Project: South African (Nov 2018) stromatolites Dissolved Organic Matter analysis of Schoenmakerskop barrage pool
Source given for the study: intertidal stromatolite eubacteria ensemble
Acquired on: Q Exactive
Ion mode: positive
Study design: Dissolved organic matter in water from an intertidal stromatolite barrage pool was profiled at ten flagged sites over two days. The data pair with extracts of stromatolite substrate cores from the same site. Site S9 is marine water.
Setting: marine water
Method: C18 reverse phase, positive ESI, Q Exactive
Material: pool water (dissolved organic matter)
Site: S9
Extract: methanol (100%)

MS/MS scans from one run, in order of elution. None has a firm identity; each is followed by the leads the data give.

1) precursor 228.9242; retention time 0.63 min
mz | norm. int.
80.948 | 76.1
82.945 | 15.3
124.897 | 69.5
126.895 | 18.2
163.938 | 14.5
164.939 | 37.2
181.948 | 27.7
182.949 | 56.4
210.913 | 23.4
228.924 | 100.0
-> Reads as inorganic or metal-containing ion. Estimated probability 0.80.

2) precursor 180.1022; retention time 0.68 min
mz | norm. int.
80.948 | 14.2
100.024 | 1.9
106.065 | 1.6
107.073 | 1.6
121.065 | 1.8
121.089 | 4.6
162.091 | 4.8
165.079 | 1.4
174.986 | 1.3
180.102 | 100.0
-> Likely formula C10H13NO2 ([M+H]+, ion C10H14NO2+).

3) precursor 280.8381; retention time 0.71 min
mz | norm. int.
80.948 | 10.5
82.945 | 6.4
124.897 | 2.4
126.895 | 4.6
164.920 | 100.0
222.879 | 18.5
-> Reads as inorganic or metal-containing ion. Estimated probability 0.80.

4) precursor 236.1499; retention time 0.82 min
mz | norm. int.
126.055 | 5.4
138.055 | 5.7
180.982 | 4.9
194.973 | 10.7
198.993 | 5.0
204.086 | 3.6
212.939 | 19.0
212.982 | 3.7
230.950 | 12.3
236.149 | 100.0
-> No confident formula. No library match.

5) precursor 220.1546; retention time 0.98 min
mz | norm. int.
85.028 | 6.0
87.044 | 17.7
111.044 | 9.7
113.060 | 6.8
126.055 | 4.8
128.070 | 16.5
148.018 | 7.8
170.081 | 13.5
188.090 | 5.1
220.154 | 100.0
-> Likely formula C10H21NO4 ([M+H]+, ion C10H22NO4+). Estimated probability 0.75.
Peak assignments: 85.028: C4H5O2+; 87.044: C4H7O2+; 111.044: C6H7O2+; 113.060: C6H9O2+; 220.154: C10H22NO4+ (precursor)

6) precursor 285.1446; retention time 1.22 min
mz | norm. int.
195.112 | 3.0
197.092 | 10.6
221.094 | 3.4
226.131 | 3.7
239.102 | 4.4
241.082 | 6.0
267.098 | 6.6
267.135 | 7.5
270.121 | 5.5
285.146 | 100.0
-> [M+H]+ of C13H20N2O5; a weak lead is Palythene, CC=CNC1=C(OC)C(=NCC(=O)O)CC(O)(CO)C1 or something close to it. Class: Carboxylic acids and derivatives. Estimated probability 0.51.
Chance of each structure for C13H20N2O5 [M+H]+: 0.27 Palythene, CC=CNC1=C(OC)C(=NCC(=O)O)CC(O)(CO)C1; 0.73 none of these
Peak assignments: 195.112: C10H15N2O2+; 197.092: C9H13N2O3+; 226.131: C11H18N2O3+•; 239.102: C11H15N2O4+; 241.082: C10H13N2O5+; 267.135: C13H19N2O4+; 270.121: C12H18N2O5+•; 285.146: C13H21N2O5+ (precursor)

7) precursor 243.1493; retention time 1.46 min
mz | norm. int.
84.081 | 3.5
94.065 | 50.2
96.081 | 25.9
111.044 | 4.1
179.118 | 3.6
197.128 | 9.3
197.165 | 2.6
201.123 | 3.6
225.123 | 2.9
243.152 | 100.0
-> Ranked ion formulas (unconfirmed): C15H19N2O+, score 0.52. If right, neutral C15H18N2O, [M+H]+. Assuming C15H19N2O+: assigned ions: 179.118 C10H15N2O+, 96.081 C6H10N+, 94.065 C6H8N+, 84.081 C5H10N+. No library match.

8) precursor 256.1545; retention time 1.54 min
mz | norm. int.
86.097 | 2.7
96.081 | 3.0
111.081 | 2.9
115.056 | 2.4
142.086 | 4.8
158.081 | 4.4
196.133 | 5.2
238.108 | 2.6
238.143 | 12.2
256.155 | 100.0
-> Ion formula C13H22NO4+; adduct and structure open. Estimated probability 0.95.
Peak assignments: 86.097: C5H12N+; 96.081: C6H10N+; 111.081: C7H11O+; 142.086: C7H12NO2+; 158.081: C7H12NO3+; 196.133: C11H18NO2+; 256.155: C13H22NO4+ (precursor)

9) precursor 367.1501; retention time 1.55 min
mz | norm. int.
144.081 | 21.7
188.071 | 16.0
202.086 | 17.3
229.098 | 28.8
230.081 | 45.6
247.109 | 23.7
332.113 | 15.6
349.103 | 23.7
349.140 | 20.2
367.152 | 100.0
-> [M+H]+ of C17H22N2O7; best candidate, uncertain: Tryptophan 2-C-mannoside, NC(Cc1c(C2OC(CO)C(O)C(O)C2O)[nH]c2ccccc12)C(=O)O. Estimated probability 0.59.
Chance of each structure for C17H22N2O7 [M+H]+: 0.59 Tryptophan 2-C-mannoside, NC(Cc1c(C2OC(CO)C(O)C(O)C2O)[nH]c2ccccc12)C(=O)O; 0.10 O=C(O)C1Cc2c([nH]c3ccccc23)C(C(O)C(O)C(O)C(O)CO)N1; 0.06 1-beta-D-Glucopyranosyl-L-tryptophan, NC(Cc1cn(C2OC(CO)C(O)C(O)C2O)c2ccccc12)C(=O)O; 0.25 none of these
Peak assignments: 144.081: C10H10N+; 188.071: C11H10NO2+; 202.086: C12H12NO2+; 229.098: C13H13N2O2+; 230.081: C13H12NO3+; 247.109: C13H15N2O3+; 332.113: C17H18NO6+; 349.140: C17H21N2O6+; 367.152: C17H23N2O7+ (precursor)

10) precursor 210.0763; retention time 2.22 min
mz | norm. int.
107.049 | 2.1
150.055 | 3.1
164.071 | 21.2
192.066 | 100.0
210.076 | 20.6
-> Likely formula C10H11NO4 ([M+H]+, ion C10H12NO4+). Estimated probability 0.85.
Chance of each structure for C10H11NO4 [M+H]+: 0.13 4-Hydroxyphenylacetylglycine, O=C(O)CNC(=O)Cc1ccc(O)cc1; 0.03 N-Formyl-tyrosine, O=CNC(Cc1ccc(O)cc1)C(=O)O; 0.84 none of these
Peak assignments: 164.071: C9H10NO2+; 192.066: C10H10NO3+; 210.076: C10H12NO4+ (precursor)

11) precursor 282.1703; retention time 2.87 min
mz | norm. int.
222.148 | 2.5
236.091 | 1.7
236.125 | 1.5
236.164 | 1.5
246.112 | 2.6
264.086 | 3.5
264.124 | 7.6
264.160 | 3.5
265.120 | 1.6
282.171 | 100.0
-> Likely formula C15H23NO4 ([M+H]+, ion C15H24NO4+).

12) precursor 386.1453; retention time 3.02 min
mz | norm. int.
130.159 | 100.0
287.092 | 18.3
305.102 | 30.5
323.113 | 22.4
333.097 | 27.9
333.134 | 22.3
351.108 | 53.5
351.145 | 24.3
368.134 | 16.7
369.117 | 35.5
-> Ion formula C17H24NO9+; adduct and structure open. Estimated probability 1.00.
Peak assignments: 287.092: C16H15O5+; 305.102: C16H17O6+; 323.113: C16H19O7+; 333.097: C17H17O7+; 351.108: C17H19O8+; 368.134: C17H22NO8+; 369.117: C17H21O9+

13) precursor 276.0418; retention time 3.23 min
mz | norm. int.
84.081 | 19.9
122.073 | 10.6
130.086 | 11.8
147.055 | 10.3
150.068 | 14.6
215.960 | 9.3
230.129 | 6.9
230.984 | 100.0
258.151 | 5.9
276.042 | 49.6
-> Precursor loses C2H7N to 230.984. Ranked ion formulas (unconfirmed): C14H11ClNO3+, score 0.17. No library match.

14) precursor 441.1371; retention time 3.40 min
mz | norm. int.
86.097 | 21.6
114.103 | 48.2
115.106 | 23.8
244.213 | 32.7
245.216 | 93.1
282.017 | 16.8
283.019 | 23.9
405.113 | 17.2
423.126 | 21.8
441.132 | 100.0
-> Precursor loses H2O to 423.126. By mass alone: 114.103 C5H12N3+, 86.097 C5H12N+. No confident formula. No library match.

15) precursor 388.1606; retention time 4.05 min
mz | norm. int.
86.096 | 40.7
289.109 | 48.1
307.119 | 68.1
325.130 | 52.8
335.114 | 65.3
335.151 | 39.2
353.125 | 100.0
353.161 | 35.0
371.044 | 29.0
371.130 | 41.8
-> Ion formula probably C17H26NO9+. This ion alone may not settle the call.

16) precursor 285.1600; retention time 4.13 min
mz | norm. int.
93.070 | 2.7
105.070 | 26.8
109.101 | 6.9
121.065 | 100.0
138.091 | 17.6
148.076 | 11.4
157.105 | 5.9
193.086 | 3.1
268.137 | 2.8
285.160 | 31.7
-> Likely formula C17H20N2O2 ([M+H]+, ion C17H21N2O2+). Estimated probability 0.86.
Peak assignments: 105.070: C8H9+; 109.101: C8H13+; 121.065: C8H9O+; 138.091: C8H12NO+; 148.076: C9H10NO+; 285.160: C17H21N2O2+ (precursor)

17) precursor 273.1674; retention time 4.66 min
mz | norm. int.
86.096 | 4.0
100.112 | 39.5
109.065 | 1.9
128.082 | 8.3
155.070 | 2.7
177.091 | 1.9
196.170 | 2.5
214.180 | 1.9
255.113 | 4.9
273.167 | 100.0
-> By mass alone: 128.082 C5H10N3O+, 100.112 C6H14N+, 86.096 C5H12N+. No confident formula. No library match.

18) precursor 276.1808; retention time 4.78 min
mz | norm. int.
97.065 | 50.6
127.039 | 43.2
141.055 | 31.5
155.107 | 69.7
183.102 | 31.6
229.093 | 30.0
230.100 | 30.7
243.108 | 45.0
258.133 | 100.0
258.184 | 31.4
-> Likely formula C13H22O5 ([M+NH4]+, ion C13H26NO5+). This scan alone may not settle the call. Estimated probability 0.87.
Peak assignments: 97.065: C6H9O+; 127.039: C6H7O3+; 141.055: C7H9O3+; 155.107: C9H15O2+; 183.102: C10H15O3+

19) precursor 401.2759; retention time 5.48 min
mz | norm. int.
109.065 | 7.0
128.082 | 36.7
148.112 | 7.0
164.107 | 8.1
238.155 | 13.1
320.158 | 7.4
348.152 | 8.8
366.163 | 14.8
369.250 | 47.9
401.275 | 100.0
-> Likely formula C19H36N4O5 ([M+H]+, ion C19H37N4O5+). This scan alone may not settle the call. Estimated probability 0.82.
Peak assignments: 109.065: C7H9O+; 128.082: C5H10N3O+; 148.112: C10H14N+; 164.107: C10H14NO+; 238.155: C12H20N3O2+; 369.250: C18H33N4O4+; 401.275: C19H37N4O5+ (precursor)

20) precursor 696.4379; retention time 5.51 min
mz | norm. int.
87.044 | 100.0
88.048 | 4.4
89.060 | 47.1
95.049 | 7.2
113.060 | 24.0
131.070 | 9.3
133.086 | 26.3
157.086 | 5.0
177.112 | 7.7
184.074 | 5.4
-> [M+NH4]+ of C30H62O16; best candidate, uncertain: HO-PEG15-OH, OCCOCCOCCOCCOCCOCCOCCOCCOCCOCCOCCOCCOCCOCCOCCO. Estimated probability 0.52.
Chance of each structure for C30H62O16 [M+NH4]+: 0.52 HO-PEG15-OH, OCCOCCOCCOCCOCCOCCOCCOCCOCCOCCOCCOCCOCCOCCOCCO; 0.03 COC(COCCOCCOCCOCCOCCOCCOCCOCCOCCOCCOCCOCCOCCO)OC (in silico); 0.45 none of these
Peak assignments: 87.044: C4H7O2+; 89.060: C4H9O2+; 95.049: C6H7O+; 113.060: C6H9O2+; 131.070: C6H11O3+; 133.086: C6H13O3+; 157.086: C8H13O3+; 177.112: C8H17O4+

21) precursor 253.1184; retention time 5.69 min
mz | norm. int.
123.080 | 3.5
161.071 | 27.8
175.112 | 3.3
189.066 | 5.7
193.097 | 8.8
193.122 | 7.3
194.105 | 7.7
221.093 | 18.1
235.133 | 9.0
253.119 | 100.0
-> Likely formula C12H16N2O4 ([M+H]+, ion C12H17N2O4+). Estimated probability 0.79.
Peak assignments: 123.080: C8H11O+; 161.071: C9H9N2O+; 189.066: C10H9N2O2+; 193.097: C10H13N2O2+; 194.105: C10H14N2O2+•; 221.093: C11H13N2O3+; 253.119: C12H17N2O4+ (precursor)

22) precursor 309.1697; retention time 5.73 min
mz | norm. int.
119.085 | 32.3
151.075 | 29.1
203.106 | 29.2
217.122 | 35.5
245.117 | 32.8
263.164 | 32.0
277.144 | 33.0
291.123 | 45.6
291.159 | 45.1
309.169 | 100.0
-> Ion formula C17H25O5+; adduct and structure open. Estimated probability 0.97.
Peak assignments: 119.085: C9H11+; 151.075: C9H11O2+; 203.106: C13H15O2+; 217.122: C14H17O2+; 245.117: C15H17O3+; 263.164: C16H23O3+; 291.159: C17H23O4+; 309.169: C17H25O5+ (precursor)

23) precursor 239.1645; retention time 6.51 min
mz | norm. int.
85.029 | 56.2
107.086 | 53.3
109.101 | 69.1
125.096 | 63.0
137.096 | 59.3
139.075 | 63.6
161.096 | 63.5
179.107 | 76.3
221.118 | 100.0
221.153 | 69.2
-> Ion formula C14H23O3+; adduct and structure open. Estimated probability 0.99.
Peak assignments: 85.029: C4H5O2+; 107.086: C8H11+; 109.101: C8H13+; 125.096: C8H13O+; 137.096: C9H13O+; 139.075: C8H11O2+; 161.096: C11H13O+; 179.107: C11H15O2+; 221.153: C14H21O2+

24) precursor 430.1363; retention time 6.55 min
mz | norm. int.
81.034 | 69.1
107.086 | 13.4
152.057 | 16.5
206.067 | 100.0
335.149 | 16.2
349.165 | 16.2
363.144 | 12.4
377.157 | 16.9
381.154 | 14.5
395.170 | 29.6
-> By mass alone: 107.086 C8H11+, 81.034 C5H5O+. No confident formula. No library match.

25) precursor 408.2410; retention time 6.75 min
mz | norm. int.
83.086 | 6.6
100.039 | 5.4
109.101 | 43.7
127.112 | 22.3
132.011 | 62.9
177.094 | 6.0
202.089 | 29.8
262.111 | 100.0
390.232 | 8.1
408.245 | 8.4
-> Likely formula C19H37NO6S ([M+H]+, ion C19H38NO6S+). Estimated probability 0.84.
Peak assignments: 83.086: C6H11+; 100.039: C4H6NO2+; 109.101: C8H13+; 127.112: C8H15O+; 132.011: C4H6NO2S+; 177.094: C8H17O2S+; 202.089: C9H16NO2S+; 262.111: C11H20NO4S+; 408.245: C19H38NO6S+ (precursor)

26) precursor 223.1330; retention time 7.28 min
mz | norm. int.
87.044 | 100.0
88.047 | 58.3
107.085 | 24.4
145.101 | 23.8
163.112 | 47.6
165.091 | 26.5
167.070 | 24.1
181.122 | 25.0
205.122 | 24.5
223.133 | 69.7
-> Likely formula C13H18O3 ([M+H]+, ion C13H19O3+). Estimated probability 0.85.
Peak assignments: 87.044: C4H7O2+; 107.085: C8H11+; 145.101: C11H13+; 163.112: C11H15O+; 165.091: C10H13O2+; 167.070: C9H11O3+; 181.122: C11H17O2+; 205.122: C13H17O2+; 223.133: C13H19O3+ (precursor)

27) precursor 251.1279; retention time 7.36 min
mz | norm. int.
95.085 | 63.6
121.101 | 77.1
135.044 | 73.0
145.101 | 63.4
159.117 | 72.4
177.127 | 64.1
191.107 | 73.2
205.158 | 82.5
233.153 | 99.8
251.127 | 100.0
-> Likely formula C14H18O4 ([M+H]+, ion C14H19O4+). Estimated probability 0.84.
Peak assignments: 95.085: C7H11+; 121.101: C9H13+; 135.044: C8H7O2+; 145.101: C11H13+; 159.117: C12H15+; 177.127: C12H17O+; 191.107: C12H15O2+; 251.127: C14H19O4+ (precursor)

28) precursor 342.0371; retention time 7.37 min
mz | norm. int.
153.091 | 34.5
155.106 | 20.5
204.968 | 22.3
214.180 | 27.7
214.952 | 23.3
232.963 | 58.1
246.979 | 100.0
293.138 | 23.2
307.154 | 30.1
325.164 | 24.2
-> No confident formula. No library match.

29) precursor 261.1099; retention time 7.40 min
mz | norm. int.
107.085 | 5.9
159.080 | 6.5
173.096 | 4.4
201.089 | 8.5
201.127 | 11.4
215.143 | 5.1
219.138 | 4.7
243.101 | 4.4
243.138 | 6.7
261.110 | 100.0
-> Ion formula probably C13H18NaO4+. Estimated probability 0.60.
Peak assignments: 107.085: C8H11+; 159.080: C11H11O+; 173.096: C12H13O+; 201.089: C11H14NaO2+; 261.110: C13H18NaO4+ (precursor)

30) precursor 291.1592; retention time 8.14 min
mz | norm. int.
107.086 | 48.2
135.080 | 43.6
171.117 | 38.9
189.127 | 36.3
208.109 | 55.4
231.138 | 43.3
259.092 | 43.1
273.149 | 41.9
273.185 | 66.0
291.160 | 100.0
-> Ion formula C17H23O4+; adduct and structure open. Estimated probability 0.94.
Peak assignments: 107.086: C8H11+; 135.080: C9H11O+; 171.117: C13H15+; 189.127: C13H17O+; 208.109: C12H16O3+•; 231.138: C15H19O2+; 273.149: C17H21O3+; 291.160: C17H23O4+ (precursor)

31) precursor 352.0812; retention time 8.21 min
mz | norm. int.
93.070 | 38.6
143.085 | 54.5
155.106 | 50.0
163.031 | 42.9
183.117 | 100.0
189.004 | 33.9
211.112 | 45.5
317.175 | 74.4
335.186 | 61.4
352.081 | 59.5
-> By mass alone: 143.085 C11H11+, 93.070 C7H9+. No confident formula. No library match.

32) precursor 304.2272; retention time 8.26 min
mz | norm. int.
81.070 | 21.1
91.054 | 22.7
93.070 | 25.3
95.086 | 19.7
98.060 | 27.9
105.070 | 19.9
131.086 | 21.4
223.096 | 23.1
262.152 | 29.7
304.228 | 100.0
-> Ion formula C19H30NO2+; adduct and structure open. Estimated probability 0.99.
Peak assignments: 81.070: C6H9+; 91.054: C7H7+; 93.070: C7H9+; 95.086: C7H11+; 98.060: C5H8NO+; 105.070: C8H9+; 131.086: C10H11+; 304.228: C19H30NO2+ (precursor)

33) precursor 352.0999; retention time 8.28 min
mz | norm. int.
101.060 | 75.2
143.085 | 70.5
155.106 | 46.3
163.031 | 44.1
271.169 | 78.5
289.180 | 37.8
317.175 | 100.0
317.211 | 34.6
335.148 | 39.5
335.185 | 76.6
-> By mass alone: 155.106 C9H15O2+, 143.085 C11H11+, 101.060 C5H9O2+. No confident formula. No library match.

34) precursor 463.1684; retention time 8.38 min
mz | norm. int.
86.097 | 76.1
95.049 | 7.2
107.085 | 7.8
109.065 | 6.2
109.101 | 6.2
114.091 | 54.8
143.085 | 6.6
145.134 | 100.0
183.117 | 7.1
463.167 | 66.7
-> By mass alone: 145.134 C7H17N2O+, 143.085 C11H11+, 114.091 C6H12NO+, 109.101 C8H13+, 109.065 C7H9O+, 107.085 C8H11+, 95.049 C6H7O+, 86.097 C5H12N+. Ranked ion formulas (unconfirmed): C26H27N2O4S+, score 0.11. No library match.
